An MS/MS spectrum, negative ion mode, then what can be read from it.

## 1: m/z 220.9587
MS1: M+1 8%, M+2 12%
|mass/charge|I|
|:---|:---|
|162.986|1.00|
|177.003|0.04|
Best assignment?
Tentative composition C8H5Cl2O3-. What was isolated is the M+2 isotope of that ion. Eluted at 1732 s. CE 35.

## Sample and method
Listed for the study as a whole: Jatropha curcas, blank sample
Instrument: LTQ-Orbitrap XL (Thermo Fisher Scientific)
Sample: dev stage: stage 2; isolate: KDRI2022_SE15_JC0002; organism: Jatropha curcas; tissue: fruit
Study: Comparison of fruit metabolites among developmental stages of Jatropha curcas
